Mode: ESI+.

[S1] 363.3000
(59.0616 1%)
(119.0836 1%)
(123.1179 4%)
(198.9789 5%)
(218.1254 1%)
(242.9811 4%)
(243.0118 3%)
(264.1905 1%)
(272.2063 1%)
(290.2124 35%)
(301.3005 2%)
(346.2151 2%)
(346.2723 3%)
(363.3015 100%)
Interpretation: Ion C22H39N2O2+, likely [M+H]+ of C22H38N2O2; structure open. A better scan would help confirm this. Confidence 0.90. It comes off at 1.0 min.
Fragment ions: 363.3015 C22H39N2O2+ (precursor); 346.2723 C22H36NO2+; 290.2124 C18H28NO2+

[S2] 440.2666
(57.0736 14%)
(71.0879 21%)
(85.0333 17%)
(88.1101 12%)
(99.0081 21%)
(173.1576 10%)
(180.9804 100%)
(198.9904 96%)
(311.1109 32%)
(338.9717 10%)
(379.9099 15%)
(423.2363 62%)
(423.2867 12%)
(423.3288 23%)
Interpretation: Best ion formula, uncertain: C20H42NO7S+. A better scan would help confirm this. Confidence 0.83. It comes off at 1.0 min.
Fragment ions: 198.9904 C4H7O7S+; 180.9804 C4H5O6S+; 99.0081 C4H3O3+
Possible structures for C20H38O7S [M+NH4]+ (probability): Docusate, CCCCC(CC)COC(=O)CC(C(=O)OCC(CC)CCCC)S(=O)(=O)O 28%; 1,4-dioctoxy-1,4-dioxobutane-2-sulfonic acid, CCCCCCCCOC(=O)CC(C(=O)OCCCCCCCC)S(=O)(=O)O 5%; 1,4-bis(2-methylheptoxy)-1,4-dioxobutane-2-sulfonic acid, CCCCCC(C)COC(=O)CC(C(=O)OCC(C)CCCCC)S(=O)(=O)O 4%; CCCCCC(CC)OC(=O)CC(C(=O)OCC(CC)CCCC)S(=O)(=O)O 3%; CCCCC(CC)COC(=O)C(CC(=O)OC(CCC)CCCC)S(=O)(=O)O 3%; other 57%

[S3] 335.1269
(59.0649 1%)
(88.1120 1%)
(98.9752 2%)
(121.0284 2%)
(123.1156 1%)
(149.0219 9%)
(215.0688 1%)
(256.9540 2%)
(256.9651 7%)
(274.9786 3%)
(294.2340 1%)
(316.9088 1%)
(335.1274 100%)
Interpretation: Best ion formula, uncertain: C19H20NaO4+. Another ion of the same compound would help confirm this. It comes off at 1.0 min.

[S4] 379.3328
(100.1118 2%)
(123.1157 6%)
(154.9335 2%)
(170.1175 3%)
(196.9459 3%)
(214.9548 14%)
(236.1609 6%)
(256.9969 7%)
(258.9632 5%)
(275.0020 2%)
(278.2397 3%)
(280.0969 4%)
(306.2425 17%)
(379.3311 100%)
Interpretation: Small ions: 100.1118 C6H14N+. Formula: undetermined. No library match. It comes off at 1.0 min.

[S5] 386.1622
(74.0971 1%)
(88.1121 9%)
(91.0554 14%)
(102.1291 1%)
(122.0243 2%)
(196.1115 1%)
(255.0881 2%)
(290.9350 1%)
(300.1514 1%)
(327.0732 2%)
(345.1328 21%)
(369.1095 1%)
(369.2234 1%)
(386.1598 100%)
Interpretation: Ion formula C22H20N5O2+; adduct and structure open. It comes off at 1.0 min.

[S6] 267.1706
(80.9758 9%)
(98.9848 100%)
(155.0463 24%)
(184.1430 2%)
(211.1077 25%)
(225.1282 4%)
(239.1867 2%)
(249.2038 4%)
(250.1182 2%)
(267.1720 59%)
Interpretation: Losses from the precursor: C4H8 to 211.1077. Formula candidates: C12H28O4P+, score 0.12. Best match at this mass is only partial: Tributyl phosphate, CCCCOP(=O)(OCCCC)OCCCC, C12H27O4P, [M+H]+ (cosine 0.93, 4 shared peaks). It comes off at 1.1 min.

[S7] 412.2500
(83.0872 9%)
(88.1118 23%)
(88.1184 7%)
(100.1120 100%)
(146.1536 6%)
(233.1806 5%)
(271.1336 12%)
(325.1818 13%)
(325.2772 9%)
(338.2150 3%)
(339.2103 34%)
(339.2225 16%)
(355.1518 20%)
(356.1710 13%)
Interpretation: Small ions: 146.1536 C8H20NO+, 100.1120 C6H14N+, 88.1118 C5H14N+. Formula: undetermined. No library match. It comes off at 1.1 min.

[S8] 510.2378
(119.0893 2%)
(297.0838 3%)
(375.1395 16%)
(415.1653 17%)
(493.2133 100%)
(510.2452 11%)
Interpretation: Losses from the precursor: NH3 to 493.2133. Formula: undetermined. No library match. It comes off at 1.1 min.

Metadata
Sample origin: Mus musculus
Sample metadata: genotype: db/db; health: diabetic; enos background: +/+; material: retina
Study: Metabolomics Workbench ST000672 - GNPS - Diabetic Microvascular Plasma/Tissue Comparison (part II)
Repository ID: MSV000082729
